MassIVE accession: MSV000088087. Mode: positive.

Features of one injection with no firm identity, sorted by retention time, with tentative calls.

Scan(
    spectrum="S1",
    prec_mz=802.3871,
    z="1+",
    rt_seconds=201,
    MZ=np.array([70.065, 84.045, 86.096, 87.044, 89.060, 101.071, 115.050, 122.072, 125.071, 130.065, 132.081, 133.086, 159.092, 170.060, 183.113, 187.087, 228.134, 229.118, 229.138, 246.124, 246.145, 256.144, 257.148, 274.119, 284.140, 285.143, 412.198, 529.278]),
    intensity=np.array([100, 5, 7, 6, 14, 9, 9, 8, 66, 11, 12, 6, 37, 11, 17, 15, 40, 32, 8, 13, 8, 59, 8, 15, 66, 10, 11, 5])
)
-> Ion C40H52N9O9+, likely [M+H]+ of C40H51N9O9; structure open. Estimated probability 0.89.
Possible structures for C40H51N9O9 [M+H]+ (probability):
  CC(C)C(NC(=O)C(CCC(N)=O)NC(=O)C(Cc1c[nH]c2ccccc12)NC(=O)C1CCCN1C(=O)C(Cc1c[nH]c2ccccc12)NC(=O)C(N)CO)C(=O)O (in silico): 12%
  not listed: 88%
Annotated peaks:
  70.065 = C4H8N+
  84.045 = C4H6NO+
  86.096 = C5H12N+
  87.044 = C4H7O2+
  101.071 = C4H9N2O+
  115.050 = C4H7N2O2+
  122.072 = C6H8N3+
  125.071 = C6H9N2O+
  130.065 = C9H8N+
  132.081 = C9H10N+
  159.092 = C10H11N2+
  170.060 = C11H8NO+
  183.113 = C9H15N2O2+
  187.087 = C11H11N2O+
  228.134 = C10H18N3O3+
  229.118 = C10H17N2O4+
  246.124 = C13H16N3O2+
  246.145 = C10H20N3O4+
  256.144 = C15H18N3O+
  274.119 = C14H16N3O3+
  284.140 = C16H18N3O2+
  529.278 = C26H37N6O6+

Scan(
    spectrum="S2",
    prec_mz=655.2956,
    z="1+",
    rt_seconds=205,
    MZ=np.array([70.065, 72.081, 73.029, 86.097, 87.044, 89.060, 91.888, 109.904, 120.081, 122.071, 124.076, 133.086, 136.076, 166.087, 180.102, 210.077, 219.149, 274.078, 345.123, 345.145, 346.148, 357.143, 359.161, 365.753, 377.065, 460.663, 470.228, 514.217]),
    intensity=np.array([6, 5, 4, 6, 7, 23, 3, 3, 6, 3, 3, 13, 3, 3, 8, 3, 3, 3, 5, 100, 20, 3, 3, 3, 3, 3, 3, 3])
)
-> Fragments with one fitting formula: 133.086 C6H13O3+, 120.081 C8H10N+, 89.060 C4H9O2+, 87.044 C4H7O2+, 86.097 C5H12N+, 72.081 C4H10N+, 70.065 C4H8N+. Possible markers: 89.060 (polyethylene glycol unit).

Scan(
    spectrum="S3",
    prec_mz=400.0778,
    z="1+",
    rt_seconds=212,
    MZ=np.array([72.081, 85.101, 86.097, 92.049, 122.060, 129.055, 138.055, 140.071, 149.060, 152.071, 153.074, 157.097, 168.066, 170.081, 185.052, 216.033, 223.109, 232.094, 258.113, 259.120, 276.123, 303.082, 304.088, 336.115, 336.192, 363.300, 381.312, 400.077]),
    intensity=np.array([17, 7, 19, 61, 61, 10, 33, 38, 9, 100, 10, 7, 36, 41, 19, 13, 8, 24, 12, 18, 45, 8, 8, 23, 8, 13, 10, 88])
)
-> Likely COc1ccnc(CS(=O)(=O)c2nc3ccc(OC(F)F)cc3[nH]2)c1OC (C16H15F2N3O5S, [M+H]+). Likely class: Benzimidazoles. Estimated probability 0.77.
Possible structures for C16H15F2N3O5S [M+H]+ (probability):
  COc1ccnc(CS(=O)(=O)c2nc3ccc(OC(F)F)cc3[nH]2)c1OC: 77%
  not listed: 23%
Annotated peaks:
  72.081 = C4H10N+
  85.101 = C6H13+
  86.097 = C5H12N+
  92.049 = C6H6N+
  122.060 = C7H8NO+
  129.055 = C6H9O3+
  149.060 = C9H9O2+
  152.071 = C8H10NO2+ (piece *Cc1nccc(OC)c1OC)
  157.097 = C7H13N2O2+
  185.052 = C8H7F2N2O+ (piece *c1nc2ccc(OC(F)F)cc2[nH]1)
  216.033 = C8H10NO4S+ (piece *S(=O)(=O)Cc1nccc(OC)c1OC)
  223.109 = C11H15N2O3+
  232.094 = C14H12F2N+
  258.113 = C15H16NO3+
  336.115 = C16H16F2N3O3+ loss of O2S
  400.077 = C16H16F2N3O5S+ precursor

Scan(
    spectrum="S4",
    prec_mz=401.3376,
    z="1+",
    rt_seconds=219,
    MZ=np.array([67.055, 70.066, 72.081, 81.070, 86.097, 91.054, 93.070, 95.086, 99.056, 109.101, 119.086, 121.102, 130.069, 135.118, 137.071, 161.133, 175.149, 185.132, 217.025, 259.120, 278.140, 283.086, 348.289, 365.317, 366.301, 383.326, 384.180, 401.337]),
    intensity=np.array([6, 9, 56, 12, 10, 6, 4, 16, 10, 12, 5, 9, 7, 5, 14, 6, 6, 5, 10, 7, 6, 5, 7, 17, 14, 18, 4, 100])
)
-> Best ion formula, uncertain: C22H45N2O4+. Estimated probability 0.80.
Annotated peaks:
  67.055 = C5H7+
  70.066 = C4H8N+
  72.081 = C4H10N+
  81.070 = C6H9+
  86.097 = C5H12N+
  91.054 = C7H7+
  93.070 = C7H9+
  95.086 = C7H11+
  99.056 = C4H7N2O+
  109.101 = C8H13+
  119.086 = C9H11+
  121.102 = C9H13+
  135.118 = C10H15+
  137.071 = C7H9N2O+
  161.133 = C12H17+
  175.149 = C13H19+
  185.132 = C14H17+
  348.289 = C22H38NO2+ loss of 2 H2O + NH3
  365.317 = C22H41N2O2+ loss of 2 H2O
  366.301 = C22H40NO3+ loss of H2O + NH3
  401.337 = C22H45N2O4+ precursor

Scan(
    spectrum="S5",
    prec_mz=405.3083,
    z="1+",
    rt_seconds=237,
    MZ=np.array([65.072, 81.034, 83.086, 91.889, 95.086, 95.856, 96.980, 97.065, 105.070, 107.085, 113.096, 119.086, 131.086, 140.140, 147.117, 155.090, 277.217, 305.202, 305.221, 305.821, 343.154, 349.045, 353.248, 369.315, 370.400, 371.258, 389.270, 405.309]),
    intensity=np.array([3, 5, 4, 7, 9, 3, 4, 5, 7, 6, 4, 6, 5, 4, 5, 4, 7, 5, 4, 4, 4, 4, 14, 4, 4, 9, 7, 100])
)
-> Ion formula C22H42N2NaO3+; adduct and structure open. Another ion of the same compound would help confirm this.

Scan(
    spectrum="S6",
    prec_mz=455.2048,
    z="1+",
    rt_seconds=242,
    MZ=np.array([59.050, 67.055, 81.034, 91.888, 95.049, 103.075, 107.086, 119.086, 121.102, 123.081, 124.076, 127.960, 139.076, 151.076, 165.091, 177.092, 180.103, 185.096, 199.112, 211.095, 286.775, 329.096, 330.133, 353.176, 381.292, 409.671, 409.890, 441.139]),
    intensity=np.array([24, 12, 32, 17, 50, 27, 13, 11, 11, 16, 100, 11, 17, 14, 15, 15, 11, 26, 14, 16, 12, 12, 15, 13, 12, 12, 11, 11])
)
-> Best ion formula, uncertain: C26H31O7+. This scan alone may not settle the call. Estimated probability 0.85.
Possible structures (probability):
  C=C1C(C2C=CC(=O)OC(C)(C)C2CC(=O)OC)CCC2(C)C(c3ccoc3)OC(=O)CC12O as [M+H-H2O]+: 4%
  CC1(C)C(=O)C=C2OC3(C)C45CC(=O)OC(c6ccoc6)C4(C)CCC35C2(C)C1CC(=O)O as [M+H]+ (in silico): 4%
  COC(=O)C(O)C1C(C)(C)OC(=O)CC2OC34CC(=O)OC(c5ccoc5)C3(C)CCC(C4)C21C as [M+H-2H2O]+: 3%
  not listed: 89%
Annotated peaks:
  59.050 = C3H7O+
  67.055 = C5H7+
  81.034 = C5H5O+
  95.049 = C6H7O+
  103.075 = C5H11O2+
  107.086 = C8H11+
  119.086 = C9H11+
  121.102 = C9H13+
  123.081 = C8H11O+
  139.076 = C8H11O2+
  151.076 = C9H11O2+
  165.091 = C10H13O2+
  177.092 = C11H13O2+
  185.096 = C13H13O+
  199.112 = C14H15O+
  353.176 = C22H25O4+

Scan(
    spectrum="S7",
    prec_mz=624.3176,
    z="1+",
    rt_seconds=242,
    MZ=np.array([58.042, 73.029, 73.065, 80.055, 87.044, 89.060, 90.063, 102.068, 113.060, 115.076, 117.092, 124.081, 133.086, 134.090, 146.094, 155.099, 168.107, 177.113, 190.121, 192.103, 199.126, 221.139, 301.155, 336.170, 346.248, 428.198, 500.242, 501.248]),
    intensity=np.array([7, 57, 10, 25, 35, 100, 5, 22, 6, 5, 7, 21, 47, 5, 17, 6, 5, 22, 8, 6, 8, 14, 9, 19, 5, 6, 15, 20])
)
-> Fragments with one fitting formula: 133.086 C6H13O3+, 117.092 C6H13O2+, 115.076 C6H11O2+, 113.060 C6H9O2+, 89.060 C4H9O2+, 87.044 C4H7O2+, 73.065 C4H9O+, 73.029 C3H5O2+. Possible markers: 133.086 (polyethylene glycol unit), 89.060 (polyethylene glycol unit).

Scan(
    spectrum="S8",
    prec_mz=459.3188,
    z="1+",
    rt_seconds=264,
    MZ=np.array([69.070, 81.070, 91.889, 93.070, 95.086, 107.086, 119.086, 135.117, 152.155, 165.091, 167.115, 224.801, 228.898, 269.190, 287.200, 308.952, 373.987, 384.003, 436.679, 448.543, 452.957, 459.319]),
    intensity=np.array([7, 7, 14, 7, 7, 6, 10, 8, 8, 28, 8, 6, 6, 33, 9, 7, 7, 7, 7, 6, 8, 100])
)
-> Ion C25H44N2NaO4+, likely [M+Na]+ of C25H44N2O4; structure open. Another ion of the same compound would help confirm this. Estimated probability 0.76.
Annotated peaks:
  69.070 = C5H9+
  81.070 = C6H9+
  93.070 = C7H9+
  95.086 = C7H11+
  107.086 = C8H11+
  119.086 = C9H11+
  135.117 = C10H15+
  165.091 = C10H13O2+
  167.115 = C7H16N2NaO+
  287.200 = C19H27O2+
  459.319 = C25H44N2NaO4+ precursor
